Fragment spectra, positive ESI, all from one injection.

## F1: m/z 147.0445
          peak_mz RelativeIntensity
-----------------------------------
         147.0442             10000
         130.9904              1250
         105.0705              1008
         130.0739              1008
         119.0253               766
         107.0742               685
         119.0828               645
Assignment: Best ion formula, uncertain: C9H7O2+. This scan alone may not settle the call. Eluted at 1.7 min.

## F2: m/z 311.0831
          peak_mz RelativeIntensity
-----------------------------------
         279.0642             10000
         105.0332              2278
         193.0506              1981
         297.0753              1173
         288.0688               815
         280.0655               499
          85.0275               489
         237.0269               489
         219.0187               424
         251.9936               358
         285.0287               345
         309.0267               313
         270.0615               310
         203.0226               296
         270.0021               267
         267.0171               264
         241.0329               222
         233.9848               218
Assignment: Reads as metal adduct ion. Confidence 0.61. Eluted at 1.7 min.

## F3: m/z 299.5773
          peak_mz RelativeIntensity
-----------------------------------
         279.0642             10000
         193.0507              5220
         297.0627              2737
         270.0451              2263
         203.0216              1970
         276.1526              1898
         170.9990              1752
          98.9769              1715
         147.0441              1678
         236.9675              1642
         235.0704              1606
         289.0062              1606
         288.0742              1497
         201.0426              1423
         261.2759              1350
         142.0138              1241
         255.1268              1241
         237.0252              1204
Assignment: Not annotated. Eluted at 1.7 min.

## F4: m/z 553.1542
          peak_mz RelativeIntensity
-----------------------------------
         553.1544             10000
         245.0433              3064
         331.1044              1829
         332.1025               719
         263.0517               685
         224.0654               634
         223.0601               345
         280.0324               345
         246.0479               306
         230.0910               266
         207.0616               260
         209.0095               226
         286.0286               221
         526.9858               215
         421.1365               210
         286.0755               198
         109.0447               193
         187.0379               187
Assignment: Likely formula C23H30O14 ([M+Na]+, ion C23H30NaO14+). Confidence 0.76. Eluted at 1.7 min.
Candidates for C23H30O14 [M+Na]+, with the chance of each: 15% COc1cc2ccc(=O)oc2c(OC2OC(COC3OC(C)C(O)C(O)C3O)C(O)C(O)C2O)c1OC; 6% COc1c(O)c(OC2OC(COC3OC(C)C(O)C(O)C3O)C(O)C(O)C2O)cc2oc(C)cc(=O)c12; 79% something else
Peaks: 207.0616 = C9H12NaO4+; 209.0095 = C9H5O6+; 223.0601 = C11H11O5+; 263.0517 = C11H12NaO6+; 331.1044 = C14H19O9+; 421.1365 = C17H25O12+; 553.1544 = precursor

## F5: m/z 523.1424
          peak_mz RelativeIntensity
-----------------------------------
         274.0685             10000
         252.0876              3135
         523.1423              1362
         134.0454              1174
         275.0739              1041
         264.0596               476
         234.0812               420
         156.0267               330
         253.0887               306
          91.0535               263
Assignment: Likely formula C22H28O13 ([M+Na]+, ion C22H28NaO13+). Another ion of the same compound would help confirm this. Confidence 0.76. Eluted at 1.8 min.

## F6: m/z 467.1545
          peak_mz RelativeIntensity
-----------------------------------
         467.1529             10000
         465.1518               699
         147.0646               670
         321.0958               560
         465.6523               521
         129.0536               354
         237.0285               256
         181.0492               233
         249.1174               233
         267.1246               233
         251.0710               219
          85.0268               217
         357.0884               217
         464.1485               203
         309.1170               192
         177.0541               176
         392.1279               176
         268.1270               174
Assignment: Best ion formula, uncertain: C20H28NaO11+. Another ion of the same compound would help confirm this. Confidence 0.68. Eluted at 1.8 min.
Peaks: 85.0268 = C2H6NaO2+; 147.0646 = C6H11O4+; 177.0541 = C10H9O3+; 181.0492 = C9H9O4+; 251.0710 = C16H11O3+; 267.1246 = C14H19O5+; 321.0958 = C14H18NaO7+; 467.1529 = precursor

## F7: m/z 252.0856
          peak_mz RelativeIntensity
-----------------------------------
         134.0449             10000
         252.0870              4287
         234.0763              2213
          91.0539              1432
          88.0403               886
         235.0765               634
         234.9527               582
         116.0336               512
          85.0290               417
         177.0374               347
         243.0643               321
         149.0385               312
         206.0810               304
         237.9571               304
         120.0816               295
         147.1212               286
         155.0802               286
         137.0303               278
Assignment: Likely Phenylacetylaspartic acid, O=C(O)CC(NC(=O)Cc1ccccc1)C(=O)O (C12H13NO5, [M+H]+). Likely class: Carboxylic acids and derivatives. Confidence 0.88. Eluted at 1.8 min.
Candidates for C12H13NO5 [M+H]+, with the chance of each: 88% Phenylacetylaspartic acid, O=C(O)CC(NC(=O)Cc1ccccc1)C(=O)O; 12% something else
Peaks: 85.0290 = C4H5O2+; 88.0403 = C3H6NO2+; 91.0539 = C7H7+ benzyl/tropylium; 116.0336 = C4H6NO3+; 134.0449 = C4H8NO4+ from *NC(CC(=O)O)C(=O)O; 234.0763 = C12H12NO4+; 252.0870 = precursor

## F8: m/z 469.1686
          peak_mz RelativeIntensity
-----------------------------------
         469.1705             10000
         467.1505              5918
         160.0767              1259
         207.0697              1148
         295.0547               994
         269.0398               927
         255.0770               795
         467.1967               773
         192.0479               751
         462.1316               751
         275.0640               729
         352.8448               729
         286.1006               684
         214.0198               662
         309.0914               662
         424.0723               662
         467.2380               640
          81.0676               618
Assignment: Ion formula C20H30NaO11+; adduct and structure open. Another ion of the same compound would help confirm this. Eluted at 1.8 min.

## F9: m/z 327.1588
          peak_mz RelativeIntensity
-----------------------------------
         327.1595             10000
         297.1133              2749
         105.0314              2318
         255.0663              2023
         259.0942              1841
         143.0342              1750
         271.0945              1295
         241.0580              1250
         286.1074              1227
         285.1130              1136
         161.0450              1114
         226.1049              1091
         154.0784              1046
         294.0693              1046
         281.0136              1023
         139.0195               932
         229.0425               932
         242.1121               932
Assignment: Likely formula C20H22O4 ([M+H]+, ion C20H23O4+). Eluted at 1.8 min.

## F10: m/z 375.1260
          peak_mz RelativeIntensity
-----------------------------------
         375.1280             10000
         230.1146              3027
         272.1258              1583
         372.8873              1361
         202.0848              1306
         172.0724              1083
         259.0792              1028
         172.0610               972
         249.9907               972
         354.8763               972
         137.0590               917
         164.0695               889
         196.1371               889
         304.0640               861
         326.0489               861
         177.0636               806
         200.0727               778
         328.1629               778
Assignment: Not annotated. Eluted at 1.8 min.

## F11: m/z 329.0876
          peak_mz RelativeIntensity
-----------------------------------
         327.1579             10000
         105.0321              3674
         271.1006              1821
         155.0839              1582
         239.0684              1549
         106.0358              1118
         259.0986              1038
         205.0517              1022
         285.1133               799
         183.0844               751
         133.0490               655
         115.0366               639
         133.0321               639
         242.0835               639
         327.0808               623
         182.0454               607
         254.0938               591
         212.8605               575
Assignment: Best ion formula, uncertain: C14H17O9+. This scan alone may not settle the call. Much of the strong signal is not assigned to this ion. Eluted at 1.8 min.

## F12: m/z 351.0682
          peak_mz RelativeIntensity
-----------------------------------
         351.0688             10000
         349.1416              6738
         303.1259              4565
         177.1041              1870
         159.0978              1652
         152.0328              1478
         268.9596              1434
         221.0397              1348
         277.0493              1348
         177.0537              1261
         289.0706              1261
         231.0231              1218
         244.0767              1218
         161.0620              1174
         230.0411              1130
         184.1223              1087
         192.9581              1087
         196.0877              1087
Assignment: Best ion formula, uncertain: C14H16NaO9+. Another ion of the same compound would help confirm this. Much of the strong signal is not assigned to this ion. Eluted at 1.8 min.

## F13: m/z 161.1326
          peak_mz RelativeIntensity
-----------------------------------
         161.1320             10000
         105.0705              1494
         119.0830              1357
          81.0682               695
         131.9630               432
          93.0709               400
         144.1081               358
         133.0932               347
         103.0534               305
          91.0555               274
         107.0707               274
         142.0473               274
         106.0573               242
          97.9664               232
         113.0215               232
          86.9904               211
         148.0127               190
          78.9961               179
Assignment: Best ion formula, uncertain: C12H17+. Eluted at 1.9 min.

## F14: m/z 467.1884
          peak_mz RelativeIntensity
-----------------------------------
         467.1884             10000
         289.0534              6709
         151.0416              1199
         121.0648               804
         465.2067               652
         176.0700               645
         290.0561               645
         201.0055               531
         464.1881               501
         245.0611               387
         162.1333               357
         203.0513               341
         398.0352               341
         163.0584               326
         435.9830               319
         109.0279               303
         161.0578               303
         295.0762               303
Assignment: Best ion formula, uncertain: C21H32NaO10+. This scan alone may not settle the call. Confidence 0.79. Eluted at 1.9 min.
Peaks: 109.0279 = C6H5O2+; 121.0648 = C8H9O+; 161.0578 = C8H10NaO2+; 203.0513 = C6H12NaO6+; 467.1884 = precursor

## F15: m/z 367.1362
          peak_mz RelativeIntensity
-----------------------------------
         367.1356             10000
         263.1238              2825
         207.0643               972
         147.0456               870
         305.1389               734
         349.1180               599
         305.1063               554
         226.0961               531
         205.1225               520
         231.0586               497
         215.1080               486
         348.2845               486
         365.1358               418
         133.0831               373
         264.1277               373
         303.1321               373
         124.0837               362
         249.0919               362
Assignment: Best ion formula, uncertain: C16H24NaO8+. Eluted at 1.9 min.

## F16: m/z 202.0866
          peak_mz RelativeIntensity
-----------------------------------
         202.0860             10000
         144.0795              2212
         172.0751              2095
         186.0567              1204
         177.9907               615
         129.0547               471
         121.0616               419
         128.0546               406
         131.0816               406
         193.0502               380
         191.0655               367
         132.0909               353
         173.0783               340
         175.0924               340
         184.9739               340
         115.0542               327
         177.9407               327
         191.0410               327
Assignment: Likely formula C12H11NO2 ([M+H]+, ion C12H12NO2+). Eluted at 1.9 min.

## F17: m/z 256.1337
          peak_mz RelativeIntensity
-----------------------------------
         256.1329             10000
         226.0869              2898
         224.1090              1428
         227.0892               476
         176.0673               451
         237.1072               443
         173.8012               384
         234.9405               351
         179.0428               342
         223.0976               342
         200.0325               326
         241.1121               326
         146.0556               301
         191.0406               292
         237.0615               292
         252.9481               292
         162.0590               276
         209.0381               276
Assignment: Likely formula C16H17NO2 ([M+H]+, ion C16H18NO2+). Confidence 0.80. Eluted at 1.9 min.
Peaks: 224.1090 = C15H14NO+; 226.0869 = C14H12NO2+; 256.1329 = precursor

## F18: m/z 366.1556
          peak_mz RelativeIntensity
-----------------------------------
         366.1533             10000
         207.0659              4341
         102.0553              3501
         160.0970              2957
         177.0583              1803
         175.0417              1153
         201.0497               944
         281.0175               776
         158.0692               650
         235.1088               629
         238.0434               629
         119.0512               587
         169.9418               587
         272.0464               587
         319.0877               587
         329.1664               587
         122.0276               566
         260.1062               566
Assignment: Ion formula C18H24NO7+; adduct and structure open. This scan alone may not settle the call. Confidence 0.96. Eluted at 1.9 min.
Candidates for C18H23NO7 [M+H]+, with the chance of each: 14% COc1cc(C=CC(=O)OC2CC(C(=O)[O-])[N+](C)(C)C2)cc(OC)c1O (in silico); 3% COc1cc(C=CC(=O)OC2CCN(C)C(C(=O)O)C2)cc(OC)c1O (in silico); 83% something else
Peaks: 102.0553 = C4H8NO2+; 160.0970 = C7H14NO3+; 207.0659 = C11H11O4+; 366.1533 = precursor

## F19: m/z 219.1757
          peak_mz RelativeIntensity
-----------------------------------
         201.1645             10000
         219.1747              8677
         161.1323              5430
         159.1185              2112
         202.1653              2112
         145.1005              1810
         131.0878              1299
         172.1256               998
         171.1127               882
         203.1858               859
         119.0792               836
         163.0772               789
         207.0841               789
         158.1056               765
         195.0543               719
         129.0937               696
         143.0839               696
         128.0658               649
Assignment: Best ion formula, uncertain: C15H23O+. Confidence 0.69. Eluted at 2.0 min.
Candidates for C15H22O [M+H]+, with the chance of each: 14% Cedrenone, CC1=CC(=O)C23CC1C(C)(C)C2CCC3C; 86% something else
Peaks: 145.1005 = C11H13+; 161.1323 = C12H17+; 201.1645 = C15H21+; 219.1747 = precursor

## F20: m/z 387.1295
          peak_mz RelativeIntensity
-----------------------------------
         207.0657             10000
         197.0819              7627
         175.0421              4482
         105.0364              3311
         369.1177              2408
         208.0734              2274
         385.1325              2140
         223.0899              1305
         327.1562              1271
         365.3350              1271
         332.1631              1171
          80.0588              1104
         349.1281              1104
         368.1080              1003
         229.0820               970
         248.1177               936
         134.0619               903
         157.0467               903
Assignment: Best ion formula, uncertain: C17H23O10+. Confidence 0.62. Eluted at 2.0 min.
Peaks: 197.0819 = C10H13O4+; 207.0657 = C11H11O4+; 369.1177 = C17H21O9+

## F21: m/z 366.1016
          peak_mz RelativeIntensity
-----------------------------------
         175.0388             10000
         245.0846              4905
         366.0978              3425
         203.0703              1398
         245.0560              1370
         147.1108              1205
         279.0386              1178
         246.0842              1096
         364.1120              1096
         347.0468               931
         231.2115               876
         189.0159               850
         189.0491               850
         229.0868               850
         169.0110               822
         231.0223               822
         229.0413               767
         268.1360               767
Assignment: Best ion formula, uncertain: C17H20NO6S+. This scan alone may not settle the call. Confidence 0.79. Eluted at 2.0 min.
Peaks: 175.0388 = C10H7O3+; 203.0703 = C12H11O3+; 229.0868 = C14H13O3+; 245.0846 = C11H17O4S+; 366.0978 = precursor

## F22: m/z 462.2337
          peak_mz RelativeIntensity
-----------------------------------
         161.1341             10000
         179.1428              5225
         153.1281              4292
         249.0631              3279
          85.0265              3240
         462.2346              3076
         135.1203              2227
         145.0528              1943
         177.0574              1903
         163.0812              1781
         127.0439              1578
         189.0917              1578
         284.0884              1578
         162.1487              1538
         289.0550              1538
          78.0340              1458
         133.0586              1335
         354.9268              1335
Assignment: Best ion formula, uncertain: C21H36NO10+. This scan alone may not settle the call. Eluted at 2.0 min.

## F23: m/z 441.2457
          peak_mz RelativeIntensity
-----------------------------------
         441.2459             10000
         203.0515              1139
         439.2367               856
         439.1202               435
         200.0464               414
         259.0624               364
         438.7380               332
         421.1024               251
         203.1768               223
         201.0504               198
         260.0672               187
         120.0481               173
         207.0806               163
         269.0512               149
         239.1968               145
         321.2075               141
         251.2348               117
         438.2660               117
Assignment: Best ion formula, uncertain: C21H38NaO8+. Eluted at 2.0 min.

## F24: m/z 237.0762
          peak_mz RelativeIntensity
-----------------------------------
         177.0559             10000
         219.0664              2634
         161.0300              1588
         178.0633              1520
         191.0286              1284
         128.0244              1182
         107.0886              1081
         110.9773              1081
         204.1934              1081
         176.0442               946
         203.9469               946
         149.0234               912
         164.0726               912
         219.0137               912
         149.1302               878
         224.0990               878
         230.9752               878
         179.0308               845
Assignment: Likely formula C12H12O5 ([M+H]+, ion C12H13O5+). Confidence 0.83. Eluted at 2.0 min.
Peaks: 149.0234 = C8H5O3+; 177.0559 = C10H9O3+; 219.0664 = C12H11O4+

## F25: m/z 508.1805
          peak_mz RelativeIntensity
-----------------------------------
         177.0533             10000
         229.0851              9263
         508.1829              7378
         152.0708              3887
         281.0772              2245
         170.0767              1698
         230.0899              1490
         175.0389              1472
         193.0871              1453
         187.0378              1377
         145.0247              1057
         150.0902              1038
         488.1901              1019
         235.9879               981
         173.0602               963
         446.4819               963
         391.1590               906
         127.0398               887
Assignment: Likely formula C24H29NO11 ([M+H]+, ion C24H30NO11+). This scan alone may not settle the call. Confidence 0.85. Eluted at 2.1 min.
Peaks: 127.0398 = C6H7O3+; 150.0902 = C9H12NO+; 152.0708 = C8H10NO2+; 173.0602 = C11H9O2+; 175.0389 = C10H7O3+; 177.0533 = C10H9O3+; 187.0378 = C11H7O3+; 193.0871 = C11H13O3+; 229.0851 = C14H13O3+; 508.1829 = precursor

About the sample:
Organism or sample type: Citrus sinensis
Instrument: maXis 4G
Preparation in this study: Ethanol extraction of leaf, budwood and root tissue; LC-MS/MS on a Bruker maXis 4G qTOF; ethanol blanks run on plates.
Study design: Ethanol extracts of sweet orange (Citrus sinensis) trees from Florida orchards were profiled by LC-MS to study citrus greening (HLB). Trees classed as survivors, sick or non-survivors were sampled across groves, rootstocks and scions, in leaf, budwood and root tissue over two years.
Sample: health: Sick; extract: ethanol; setting: orchard grove; strain: Parson Brown scion; genotype: rootstock Sour Orange; material: Roots; disease rating: 4
Study: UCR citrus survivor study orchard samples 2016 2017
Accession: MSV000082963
